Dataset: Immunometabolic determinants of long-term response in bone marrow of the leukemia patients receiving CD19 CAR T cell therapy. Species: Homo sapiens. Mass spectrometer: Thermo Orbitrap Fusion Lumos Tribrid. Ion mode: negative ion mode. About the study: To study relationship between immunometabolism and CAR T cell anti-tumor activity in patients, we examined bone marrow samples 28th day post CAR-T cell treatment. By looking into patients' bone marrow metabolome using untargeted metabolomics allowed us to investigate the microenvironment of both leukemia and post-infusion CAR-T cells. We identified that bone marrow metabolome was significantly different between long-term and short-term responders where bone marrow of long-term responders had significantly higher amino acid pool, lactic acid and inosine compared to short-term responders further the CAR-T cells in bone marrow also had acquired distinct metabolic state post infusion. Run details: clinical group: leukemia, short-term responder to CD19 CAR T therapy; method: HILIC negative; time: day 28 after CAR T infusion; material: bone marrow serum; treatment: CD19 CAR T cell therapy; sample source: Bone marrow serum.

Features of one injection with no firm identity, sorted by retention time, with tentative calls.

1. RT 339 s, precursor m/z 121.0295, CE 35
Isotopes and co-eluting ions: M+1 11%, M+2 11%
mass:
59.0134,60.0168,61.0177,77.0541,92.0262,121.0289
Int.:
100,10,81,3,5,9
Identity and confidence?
C7H5O2-; most likely C7H6O2 as [M-H]-. No structure assigned.

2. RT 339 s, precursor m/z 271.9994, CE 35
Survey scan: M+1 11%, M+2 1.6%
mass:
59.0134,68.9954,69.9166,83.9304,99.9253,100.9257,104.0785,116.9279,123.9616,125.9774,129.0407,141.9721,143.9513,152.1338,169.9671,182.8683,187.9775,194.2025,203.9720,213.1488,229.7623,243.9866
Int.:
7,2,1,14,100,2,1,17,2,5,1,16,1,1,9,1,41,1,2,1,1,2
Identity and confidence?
Likely inorganic or metal-containing ion. Confidence 0.80.

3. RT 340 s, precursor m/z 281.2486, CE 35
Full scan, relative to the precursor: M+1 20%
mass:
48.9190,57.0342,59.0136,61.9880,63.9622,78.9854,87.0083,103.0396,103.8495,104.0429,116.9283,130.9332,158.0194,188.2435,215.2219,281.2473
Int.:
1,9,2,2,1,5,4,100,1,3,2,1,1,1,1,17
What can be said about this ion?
Ion formula probably C18H33O2-. A better scan would help confirm this. Much of the strong signal is not assigned to this ion.

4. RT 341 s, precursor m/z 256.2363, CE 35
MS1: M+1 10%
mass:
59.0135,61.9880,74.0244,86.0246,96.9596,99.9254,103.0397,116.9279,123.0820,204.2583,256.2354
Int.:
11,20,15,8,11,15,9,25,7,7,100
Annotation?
Ion formula probably C16H31O2-. What was isolated is the M+1 isotope of that ion.

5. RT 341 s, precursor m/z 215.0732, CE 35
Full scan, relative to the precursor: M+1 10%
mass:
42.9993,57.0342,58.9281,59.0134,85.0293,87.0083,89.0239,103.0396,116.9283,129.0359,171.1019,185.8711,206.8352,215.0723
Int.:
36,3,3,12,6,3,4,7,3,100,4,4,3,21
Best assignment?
By mass alone: 103.0396 C4H7O3-, 85.0293 C4H5O2-, 59.0134 C2H3O2-.

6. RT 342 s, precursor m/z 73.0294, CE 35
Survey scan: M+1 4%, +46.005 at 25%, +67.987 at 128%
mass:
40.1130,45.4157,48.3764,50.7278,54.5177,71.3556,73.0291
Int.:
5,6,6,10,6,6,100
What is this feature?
Composition C3H5O2-; not identified further. A better scan would help confirm this.

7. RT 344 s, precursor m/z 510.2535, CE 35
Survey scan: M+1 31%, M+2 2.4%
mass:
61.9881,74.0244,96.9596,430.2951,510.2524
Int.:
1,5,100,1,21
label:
-,C2H4NO2-,HO4S-,-,C26H40NO7S- (precursor)
Which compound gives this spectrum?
[M-H]- of C26H41NO7S; a weak lead is CC(CCC(=O)NCC(=O)O)C1CCC2C3CC=C4CC(OS(=O)(=O)O)CCC4(C)C3CCC12C or something close to it. Class: Steroids and steroid derivatives. Confidence 0.52.
Candidates for C26H41NO7S [M-H]-, with the chance of each: 0.43 CC(CCC(=O)NCC(=O)O)C1CCC2C3CC=C4CC(OS(=O)(=O)O)CCC4(C)C3CCC12C; 0.57 other

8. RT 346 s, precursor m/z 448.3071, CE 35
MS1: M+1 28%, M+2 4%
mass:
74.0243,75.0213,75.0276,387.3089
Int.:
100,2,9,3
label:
C2H4NO2-,-,-,-
What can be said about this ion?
Likely Glycoursodeoxycholic acid, CC(CCC(=O)NCC(=O)O)C1CCC2C3C(O)CC4CC(O)CCC4(C)C3CCC12C or a close isomer (C26H43NO5, [M-H]-). Class: Steroids and steroid derivatives. Confidence 0.81.
Candidates for C26H43NO5 [M-H]-, with the chance of each: 0.26 glycodeoxycholic acid, CC(CCC(=O)NCC(=O)O)C1CCC2C3CCC4CC(O)CCC4(C)C3CC(O)C12C; 0.11 Glycoursodeoxycholic acid, CC(CCC(=O)NCC(=O)O)C1CCC2C3C(O)CC4CC(O)CCC4(C)C3CCC12C; 0.08 Glycohyodeoxycholic acid, CC(CCC(=O)NCC(=O)O)C1CCC2C3CC(O)C4CC(O)CCC4(C)C3CCC12C; 0.55 other
